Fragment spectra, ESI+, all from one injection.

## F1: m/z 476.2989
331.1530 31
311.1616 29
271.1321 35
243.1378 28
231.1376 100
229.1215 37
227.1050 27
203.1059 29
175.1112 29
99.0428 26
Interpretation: Ion C27H42NO6+, likely [M+NH4]+ of C27H38O6; structure open. Retention time: 12.5 min.
Peak assignments: 175.1112 C12H15O+ | 203.1059 C13H15O2+ | 229.1215 C15H17O2+ | 231.1376 C15H19O2+ | 243.1378 C16H19O2+ | 271.1321 C17H19O3+ | 331.1530 C19H23O5+

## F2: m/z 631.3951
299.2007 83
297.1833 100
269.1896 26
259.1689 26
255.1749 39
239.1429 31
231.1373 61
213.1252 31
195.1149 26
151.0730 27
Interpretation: No confident match or formula. Retention time: 12.5 min.

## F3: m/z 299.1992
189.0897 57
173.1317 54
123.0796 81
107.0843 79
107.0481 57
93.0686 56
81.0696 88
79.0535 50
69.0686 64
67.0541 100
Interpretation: Composition C20H27O2+; not identified further. Retention time: 12.5 min.

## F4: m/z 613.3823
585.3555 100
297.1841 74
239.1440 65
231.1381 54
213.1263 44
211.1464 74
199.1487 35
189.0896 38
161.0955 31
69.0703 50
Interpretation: Losses from the precursor: C2H4 to 585.3555. By mass alone: 69.0703 C5H9+. Retention time: 12.5 min.

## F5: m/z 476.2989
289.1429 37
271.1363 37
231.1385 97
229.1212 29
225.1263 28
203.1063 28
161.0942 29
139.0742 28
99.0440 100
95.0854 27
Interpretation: Ion formula probably C27H42NO6+. Retention time: 12.6 min.
Peak assignments: 95.0854 C7H11+ | 99.0440 C5H7O2+ | 203.1063 C13H15O2+ | 231.1385 C15H19O2+ | 289.1429 C17H21O4+

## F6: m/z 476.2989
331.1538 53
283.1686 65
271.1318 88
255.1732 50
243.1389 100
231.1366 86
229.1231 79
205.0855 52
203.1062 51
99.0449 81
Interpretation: Ion formula probably C27H42NO6+. Retention time: 12.6 min.
Peak assignments: 99.0449 C5H7O2+ | 203.1062 C13H15O2+ | 205.0855 C12H13O3+ | 229.1231 C15H17O2+ | 243.1389 C16H19O2+ | 271.1318 C17H19O3+ | 283.1686 C19H23O2+ | 331.1538 C19H23O5+

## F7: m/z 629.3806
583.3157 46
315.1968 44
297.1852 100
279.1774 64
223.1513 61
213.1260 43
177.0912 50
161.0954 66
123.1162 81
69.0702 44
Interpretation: Ion formula probably C40H53O6+. A better scan would help confirm this. Retention time: 12.6 min.
Peak assignments: 69.0702 C5H9+ | 123.1162 C9H15+ | 161.0954 C11H13O+ | 177.0912 C11H13O2+ | 297.1852 C20H25O2+ | 315.1968 C20H27O3+

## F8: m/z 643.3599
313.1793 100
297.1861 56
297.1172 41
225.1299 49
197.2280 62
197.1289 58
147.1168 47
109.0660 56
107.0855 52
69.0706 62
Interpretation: Ion formula probably C40H51O7+. Another ion of the same compound would help confirm this. Retention time: 12.6 min.

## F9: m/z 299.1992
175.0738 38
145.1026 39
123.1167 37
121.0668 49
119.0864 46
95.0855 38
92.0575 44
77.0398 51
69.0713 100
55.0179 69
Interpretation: Composition C20H27O2+; not identified further. Retention time: 12.6 min.

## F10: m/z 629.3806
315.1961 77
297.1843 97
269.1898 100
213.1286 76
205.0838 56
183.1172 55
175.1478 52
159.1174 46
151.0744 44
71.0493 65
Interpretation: Ion formula probably C40H53O6+. Retention time: 12.6 min.
Peak assignments: 71.0493 C4H7O+ | 159.1174 C12H15+ | 175.1478 C13H19+ | 183.1172 C14H15+ | 269.1898 C19H25O+ | 297.1843 C20H25O2+ | 315.1961 C20H27O3+

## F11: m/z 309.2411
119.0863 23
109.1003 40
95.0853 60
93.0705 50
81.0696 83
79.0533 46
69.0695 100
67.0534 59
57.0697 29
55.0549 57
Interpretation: Tentatively the lipid MG 16:2 (C19H34O4, [M+H-H2O]+). Retention time: 12.6 min.
Peak assignments: 55.0549 C4H7+ | 57.0697 C4H9+ | 67.0534 C5H7+ | 69.0695 C5H9+ | 79.0533 C6H7+ | 81.0696 C6H9+ | 93.0705 C7H9+ | 95.0853 C7H11+ | 109.1003 C8H13+ | 119.0863 C9H11+

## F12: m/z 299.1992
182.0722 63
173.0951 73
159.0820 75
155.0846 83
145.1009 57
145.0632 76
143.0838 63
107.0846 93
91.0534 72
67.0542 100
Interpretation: Composition C20H27O2+; not identified further. Retention time: 12.6 min.

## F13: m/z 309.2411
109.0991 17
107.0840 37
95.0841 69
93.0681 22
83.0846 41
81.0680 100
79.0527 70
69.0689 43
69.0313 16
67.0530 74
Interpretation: Ion formula probably C19H33O3+. This spectrum alone may not be enough to confirm it. Some main peaks are unassigned, so the spectrum may be mixed. Retention time: 12.6 min.

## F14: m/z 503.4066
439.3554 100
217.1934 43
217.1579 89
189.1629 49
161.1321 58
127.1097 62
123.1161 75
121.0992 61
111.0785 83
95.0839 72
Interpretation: Composition C32H55O4+; not identified further. Some main peaks are unassigned, so the spectrum may be mixed. Retention time: 12.6 min.

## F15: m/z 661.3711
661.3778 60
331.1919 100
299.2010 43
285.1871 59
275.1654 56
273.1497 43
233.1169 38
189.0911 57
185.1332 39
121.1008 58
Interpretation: Possibly a dimer of the ion at 331.1919. Retention time: 12.7 min.

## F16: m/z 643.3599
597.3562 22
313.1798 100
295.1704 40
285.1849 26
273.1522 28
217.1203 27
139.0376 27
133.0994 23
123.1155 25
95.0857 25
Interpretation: Ion formula probably C40H51O7+. Another ion of the same compound would help confirm this. Retention time: 12.7 min.
Peak assignments: 95.0857 C7H11+ | 285.1849 C19H25O2+ | 295.1704 C20H23O2+ | 313.1798 C20H25O3+ | 597.3562 C39H49O5+ loss of CH2O2

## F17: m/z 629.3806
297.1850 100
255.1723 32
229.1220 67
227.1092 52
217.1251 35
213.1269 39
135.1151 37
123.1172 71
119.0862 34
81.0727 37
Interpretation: Ion formula probably C40H53O6+. Retention time: 12.7 min.
Peak assignments: 119.0862 C9H11+ | 123.1172 C9H15+ | 213.1269 C15H17O+ | 229.1220 C15H17O2+ | 297.1850 C20H25O2+

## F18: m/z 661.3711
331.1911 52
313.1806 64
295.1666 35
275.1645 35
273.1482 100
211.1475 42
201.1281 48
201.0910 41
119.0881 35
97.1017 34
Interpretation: Ion formula probably C40H53O8+. Retention time: 12.7 min.
Peak assignments: 97.1017 C7H13+ | 201.0910 C13H13O2+ | 201.1281 C14H17O+ | 211.1475 C16H19+ | 273.1482 C17H21O3+ | 275.1645 C17H23O3+ | 313.1806 C20H25O3+ | 331.1911 C20H27O4+

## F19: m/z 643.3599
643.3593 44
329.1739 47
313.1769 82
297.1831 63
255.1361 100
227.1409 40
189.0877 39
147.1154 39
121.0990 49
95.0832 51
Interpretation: Ion formula probably C40H51O7+. Another ion of the same compound would help confirm this. Retention time: 12.7 min.

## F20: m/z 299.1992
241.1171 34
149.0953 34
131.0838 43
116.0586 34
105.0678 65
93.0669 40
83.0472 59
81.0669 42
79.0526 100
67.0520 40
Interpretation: Composition C20H27O2+; not identified further. Some main peaks are unassigned, so the spectrum may be mixed. Retention time: 12.7 min.

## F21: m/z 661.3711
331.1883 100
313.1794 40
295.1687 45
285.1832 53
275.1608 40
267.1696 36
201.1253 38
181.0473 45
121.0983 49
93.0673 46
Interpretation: Ion formula probably C40H53O8+. A better scan would help confirm this. Some main peaks are unassigned, so the spectrum may be mixed. Retention time: 12.7 min.

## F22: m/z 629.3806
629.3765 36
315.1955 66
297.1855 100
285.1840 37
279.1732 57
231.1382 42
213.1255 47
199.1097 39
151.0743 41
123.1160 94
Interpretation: Ion formula probably C40H53O6+. Retention time: 12.7 min.
Peak assignments: 123.1160 C9H15+ | 231.1382 C15H19O2+ | 279.1732 C20H23O+ | 285.1840 C19H25O2+ | 297.1855 C20H25O2+ | 315.1955 C20H27O3+ | 629.3765 C40H53O6+ (precursor)

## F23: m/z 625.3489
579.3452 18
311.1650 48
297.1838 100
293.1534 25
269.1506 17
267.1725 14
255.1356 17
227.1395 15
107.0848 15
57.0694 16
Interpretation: Losses from the precursor: CH2O2 to 579.3452. By mass alone: 107.0848 C8H11+, 57.0694 C4H9+. Retention time: 12.7 min.

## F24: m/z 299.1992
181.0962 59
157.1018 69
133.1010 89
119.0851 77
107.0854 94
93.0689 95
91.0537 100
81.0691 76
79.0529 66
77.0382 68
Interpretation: Composition C20H27O2+; not identified further. Retention time: 12.7 min.

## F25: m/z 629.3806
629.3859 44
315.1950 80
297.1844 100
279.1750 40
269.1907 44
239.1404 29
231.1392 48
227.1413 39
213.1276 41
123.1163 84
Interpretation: Ion formula probably C40H53O6+. Retention time: 12.7 min.
Peak assignments: 123.1163 C9H15+ | 213.1276 C15H17O+ | 269.1907 C19H25O+ | 279.1750 C20H23O+ | 297.1844 C20H25O2+ | 315.1950 C20H27O3+ | 629.3859 C40H53O6+ (precursor)

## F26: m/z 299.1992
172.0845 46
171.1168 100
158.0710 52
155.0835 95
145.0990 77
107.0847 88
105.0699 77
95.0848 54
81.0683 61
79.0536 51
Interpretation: Composition C20H27O2+; not identified further. Retention time: 12.7 min.

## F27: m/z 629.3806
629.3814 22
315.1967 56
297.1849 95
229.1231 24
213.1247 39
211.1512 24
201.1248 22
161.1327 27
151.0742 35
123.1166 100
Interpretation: Ion formula probably C40H53O6+. Retention time: 12.8 min.
Peak assignments: 123.1166 C9H15+ | 161.1327 C12H17+ | 229.1231 C15H17O2+ | 297.1849 C20H25O2+ | 315.1967 C20H27O3+ | 629.3814 C40H53O6+ (precursor)

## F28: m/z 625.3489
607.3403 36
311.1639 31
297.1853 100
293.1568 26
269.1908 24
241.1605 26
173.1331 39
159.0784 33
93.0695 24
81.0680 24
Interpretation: Losses from the precursor: H2O to 607.3403. By mass alone: 173.1331 C13H17+, 93.0695 C7H9+. Retention time: 12.8 min.

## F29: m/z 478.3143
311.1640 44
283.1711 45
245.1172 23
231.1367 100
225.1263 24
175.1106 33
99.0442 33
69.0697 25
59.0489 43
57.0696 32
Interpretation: Ion formula probably C27H44NO6+. Retention time: 12.8 min.

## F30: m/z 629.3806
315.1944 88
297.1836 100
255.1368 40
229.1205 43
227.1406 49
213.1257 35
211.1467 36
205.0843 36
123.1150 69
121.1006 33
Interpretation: Ion formula probably C40H53O6+. A better scan would help confirm this. Retention time: 12.8 min.

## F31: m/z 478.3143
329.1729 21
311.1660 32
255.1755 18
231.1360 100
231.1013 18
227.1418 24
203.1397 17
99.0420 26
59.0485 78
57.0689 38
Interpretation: Ion formula probably C27H44NO6+. A better scan would help confirm this. Retention time: 12.8 min.

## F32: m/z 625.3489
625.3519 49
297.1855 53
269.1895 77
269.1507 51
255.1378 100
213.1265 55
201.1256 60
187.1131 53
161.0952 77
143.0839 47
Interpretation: No confident match or formula. Retention time: 12.8 min.

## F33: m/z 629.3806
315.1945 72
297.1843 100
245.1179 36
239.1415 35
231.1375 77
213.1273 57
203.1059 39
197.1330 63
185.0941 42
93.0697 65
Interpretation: Ion formula probably C40H53O6+. Retention time: 12.8 min.
Peak assignments: 93.0697 C7H9+ | 197.1330 C15H17+ | 203.1059 C13H15O2+ | 213.1273 C15H17O+ | 231.1375 C15H19O2+ | 245.1179 C15H17O3+ | 297.1843 C20H25O2+ | 315.1945 C20H27O3+

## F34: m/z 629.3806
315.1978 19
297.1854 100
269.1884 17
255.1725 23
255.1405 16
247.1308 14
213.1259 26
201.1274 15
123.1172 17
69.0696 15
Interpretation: Ion formula probably C40H53O6+. Retention time: 12.8 min.

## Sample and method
Source: Sandwithia guyanensis
Instrument: 6520 Quadrupole Time-of-Flight LC/MS
Preparation in this study: Bark extract fractionated chromatographically; fractions analysed by LC-MS/MS in positive mode on an Agilent 6520 QTOF.
Material: bark
Fraction: F5
Study: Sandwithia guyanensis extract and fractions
Keywords: Sandwithia, Euphorbiaceae
